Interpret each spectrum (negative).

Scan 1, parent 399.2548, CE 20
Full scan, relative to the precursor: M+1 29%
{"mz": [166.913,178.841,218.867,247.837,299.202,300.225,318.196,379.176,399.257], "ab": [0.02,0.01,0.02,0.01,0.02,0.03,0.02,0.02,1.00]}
Ion formula probably C25H35O4-. This scan alone may not settle the call. tR 2.2 min.

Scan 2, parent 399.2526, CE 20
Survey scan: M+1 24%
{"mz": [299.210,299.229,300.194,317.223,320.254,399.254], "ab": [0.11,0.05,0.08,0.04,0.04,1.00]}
Ion formula probably C25H35O4-. This scan alone may not settle the call. tR 2.2 min.

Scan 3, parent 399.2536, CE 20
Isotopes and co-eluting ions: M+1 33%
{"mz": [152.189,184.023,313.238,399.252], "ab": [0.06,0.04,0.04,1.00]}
Ion formula probably C25H35O4-. tR 2.2 min.

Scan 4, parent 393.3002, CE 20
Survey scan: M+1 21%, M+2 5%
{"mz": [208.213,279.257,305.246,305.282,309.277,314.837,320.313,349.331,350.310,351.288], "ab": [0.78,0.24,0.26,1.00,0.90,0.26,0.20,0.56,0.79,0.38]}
Ion formula probably C24H41O4-. tR 2.3 min.

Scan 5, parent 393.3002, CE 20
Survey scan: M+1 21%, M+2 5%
{"mz": [265.254,281.290,306.286,307.261,309.275,333.281,334.268,349.267,349.311,350.312,351.287,351.330,393.298], "ab": [0.06,0.13,0.09,0.07,0.17,0.08,0.06,0.07,1.00,0.23,0.15,0.13,0.26], "ion": ["C18H33O-","","","C20H35O2- (C4H6O2 lost)","","C22H37O2- (C2H4O2 lost)","","","C23H41O2- (CO2 lost)","","C22H39O3- (C2H2O lost)","","C24H41O4- (precursor)"]}
Ion formula probably C24H41O4-. This scan alone may not settle the call. (p = 0.74). tR 2.3 min.

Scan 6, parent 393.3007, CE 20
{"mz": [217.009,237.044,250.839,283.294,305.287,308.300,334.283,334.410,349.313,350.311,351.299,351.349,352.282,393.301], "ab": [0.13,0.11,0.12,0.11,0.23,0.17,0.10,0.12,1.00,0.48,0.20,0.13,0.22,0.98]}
Ion formula probably C24H41O4-. tR 2.3 min.

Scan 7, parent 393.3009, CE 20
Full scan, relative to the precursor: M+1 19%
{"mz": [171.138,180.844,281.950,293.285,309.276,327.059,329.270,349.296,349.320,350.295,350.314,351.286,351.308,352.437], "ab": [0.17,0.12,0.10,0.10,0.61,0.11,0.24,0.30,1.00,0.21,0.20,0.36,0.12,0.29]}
Ion formula C24H41O4-; adduct and structure open. This scan alone may not settle the call. Some main peaks are unassigned, so the spectrum may be mixed. tR 2.3 min.

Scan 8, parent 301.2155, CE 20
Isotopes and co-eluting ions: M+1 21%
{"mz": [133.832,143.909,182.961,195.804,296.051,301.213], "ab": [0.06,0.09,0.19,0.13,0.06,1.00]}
Ion formula probably C18H30NaO2-. This ion alone may not settle the call. tR 2.6 min.

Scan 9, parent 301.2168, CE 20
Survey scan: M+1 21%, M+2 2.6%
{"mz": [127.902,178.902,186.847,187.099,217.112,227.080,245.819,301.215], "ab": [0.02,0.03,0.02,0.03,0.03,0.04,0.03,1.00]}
Ion formula probably C20H29O2-. tR 2.6 min.

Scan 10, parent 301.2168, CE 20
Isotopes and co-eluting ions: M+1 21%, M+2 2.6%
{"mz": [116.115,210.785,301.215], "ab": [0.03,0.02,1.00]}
Ion formula probably C18H30NaO2-. This ion alone may not settle the call. tR 2.6 min.

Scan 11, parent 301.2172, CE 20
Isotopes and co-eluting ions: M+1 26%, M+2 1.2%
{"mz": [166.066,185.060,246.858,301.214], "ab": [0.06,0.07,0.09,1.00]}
Ion formula probably C18H30NaO2-. This ion alone may not settle the call. tR 2.7 min.

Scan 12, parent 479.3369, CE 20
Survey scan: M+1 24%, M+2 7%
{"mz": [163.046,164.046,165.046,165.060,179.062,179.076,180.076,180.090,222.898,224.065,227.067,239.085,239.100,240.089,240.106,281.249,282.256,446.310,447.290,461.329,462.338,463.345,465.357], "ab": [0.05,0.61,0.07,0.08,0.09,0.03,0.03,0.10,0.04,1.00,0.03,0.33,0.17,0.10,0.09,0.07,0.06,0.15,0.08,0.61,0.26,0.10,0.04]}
Ion formula probably C28H47O6-. This scan alone may not settle the call. tR 2.7 min.

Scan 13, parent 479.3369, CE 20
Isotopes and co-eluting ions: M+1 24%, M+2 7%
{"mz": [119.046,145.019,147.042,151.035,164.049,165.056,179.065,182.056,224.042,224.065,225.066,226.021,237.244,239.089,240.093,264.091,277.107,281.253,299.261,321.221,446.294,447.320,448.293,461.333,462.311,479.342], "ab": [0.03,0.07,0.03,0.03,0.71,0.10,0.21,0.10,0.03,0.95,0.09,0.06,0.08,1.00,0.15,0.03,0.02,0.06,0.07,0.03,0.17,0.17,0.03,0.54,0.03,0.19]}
Ion formula C28H47O6-; adduct and structure open. This scan alone may not settle the call. tR 2.7 min.

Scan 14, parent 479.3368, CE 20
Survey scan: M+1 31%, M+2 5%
{"mz": [137.026,138.031,164.047,165.053,165.064,179.069,179.086,224.071,225.066,226.077,239.059,239.093,239.105,240.095,240.109,241.103,253.177,281.241,299.259,446.313,447.311,448.324,461.326,462.341,462.362,463.318,463.452,465.308], "ab": [0.05,0.04,0.62,0.05,0.05,0.09,0.06,1.00,0.15,0.05,0.04,0.36,0.11,0.07,0.05,0.03,0.03,0.20,0.16,0.08,0.07,0.04,0.40,0.16,0.05,0.08,0.04,0.05], "ion": ["","","C9H8O3-•","","","","C14H11-","","","","","C12H15O5-","C16H15O2-","","","","","","C18H35O3-","","C27H43O5- (CH4O lost)","","C28H45O5- (H2O lost)","","","","",""]}
Ion formula probably C28H47O6-. This scan alone may not settle the call. (p = 0.76). tR 2.7 min.
Candidates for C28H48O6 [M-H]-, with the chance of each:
CCCCCCCCCCCCCCCC(O)CC(=O)OCCCc1cc(O)c(O)c(OC)c1, p=11%
Certonardosterol a, C=C(CCC(C)C1CC(O)C2C1(C)CCC1C3(C)CCC(O)C(O)C3C(O)CC12O)C(C)CO, p=3%
something else, p=86%

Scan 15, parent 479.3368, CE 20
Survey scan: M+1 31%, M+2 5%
{"mz": [137.026,151.035,163.041,164.046,165.049,165.067,179.068,179.082,180.073,182.054,197.089,224.068,224.086,224.128,225.064,225.082,239.092,239.225,240.094,241.111,281.253,312.789,446.298,447.310,461.325,462.327,462.362,463.333], "ab": [0.17,0.05,0.07,0.63,0.09,0.05,0.12,0.03,0.04,0.03,0.04,1.00,0.16,0.23,0.08,0.14,0.83,0.06,0.07,0.20,0.11,0.06,0.10,0.04,0.63,0.43,0.08,0.09], "ion": ["","","C9H7O3-","","","","","","","","","C11H12O5-•","","","","","C12H15O5-","","","","","","","","C28H45O5- (H2O lost)","","",""]}
Ion formula probably C28H47O6-. (p = 0.78). tR 2.7 min.
Candidates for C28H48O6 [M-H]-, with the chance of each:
CCCCCCCCCCCCCCCC(O)CC(=O)OCCCc1cc(O)c(O)c(OC)c1, p=15%
Certonardosterol a, C=C(CCC(C)C1CC(O)C2C1(C)CCC1C3(C)CCC(O)C(O)C3C(O)CC12O)C(C)CO, p=5%
something else, p=80%

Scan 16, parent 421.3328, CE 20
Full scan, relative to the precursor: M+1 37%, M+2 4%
{"mz": [112.085,154.889,293.264,293.282,310.307,333.283,333.318,334.318,337.312,338.320,338.347,375.319,376.339,377.210,377.283,377.344,378.291,378.343,379.315,379.350,380.303,380.333,421.333], "ab": [0.05,0.04,0.04,0.07,0.05,0.05,0.12,0.04,0.24,0.06,0.04,0.04,0.07,0.05,0.12,1.00,0.05,0.24,0.07,0.21,0.05,0.05,0.83], "ion": ["","","","C20H37O-","","","C23H41O- (C3H4O3 lost)","","C22H41O2- (C4H4O2 lost)","","","","","","","C25H45O2- (CO2 lost)","","","","","","","C26H45O4- (precursor)"]}
Ion formula probably C26H45O4-. (p = 0.56). tR 2.7 min.

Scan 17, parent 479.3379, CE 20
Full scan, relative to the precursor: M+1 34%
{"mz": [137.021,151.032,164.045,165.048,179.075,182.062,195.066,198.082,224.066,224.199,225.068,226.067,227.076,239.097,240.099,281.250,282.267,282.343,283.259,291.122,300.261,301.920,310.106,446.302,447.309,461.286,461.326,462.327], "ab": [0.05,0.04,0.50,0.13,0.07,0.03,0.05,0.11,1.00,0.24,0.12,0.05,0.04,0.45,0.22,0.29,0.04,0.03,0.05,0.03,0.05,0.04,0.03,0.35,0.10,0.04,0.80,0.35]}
Ion formula probably C28H47O6-. Some main peaks are unassigned, so the spectrum may be mixed. tR 2.7 min.

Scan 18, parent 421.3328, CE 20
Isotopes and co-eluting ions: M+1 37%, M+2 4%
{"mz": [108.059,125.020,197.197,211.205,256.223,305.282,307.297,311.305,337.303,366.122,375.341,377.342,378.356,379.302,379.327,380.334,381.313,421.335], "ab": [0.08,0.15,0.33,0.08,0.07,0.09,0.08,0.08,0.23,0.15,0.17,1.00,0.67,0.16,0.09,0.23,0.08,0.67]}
Ion formula probably C26H45O4-. Some main peaks are unassigned, so the spectrum may be mixed. tR 2.7 min.

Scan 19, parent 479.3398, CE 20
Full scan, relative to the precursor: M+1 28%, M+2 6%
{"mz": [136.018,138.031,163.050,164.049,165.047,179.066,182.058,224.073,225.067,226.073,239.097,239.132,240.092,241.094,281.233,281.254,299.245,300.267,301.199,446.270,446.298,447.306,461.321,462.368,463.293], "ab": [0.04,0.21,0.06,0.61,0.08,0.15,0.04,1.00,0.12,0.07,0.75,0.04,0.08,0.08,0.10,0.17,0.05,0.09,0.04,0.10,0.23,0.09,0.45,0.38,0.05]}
Ion formula C28H47O6-; adduct and structure open. This scan alone may not settle the call. Some main peaks are unassigned, so the spectrum may be mixed. tR 2.7 min.

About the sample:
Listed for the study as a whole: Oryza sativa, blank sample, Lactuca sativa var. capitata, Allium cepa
Instrument: Waters Xevo G2 Q-Tof
Sample: organism: Helianthus annuus; cultivar: Big smile; growth med: soil (promix and vermiculite); tissue: leaf, stem
Data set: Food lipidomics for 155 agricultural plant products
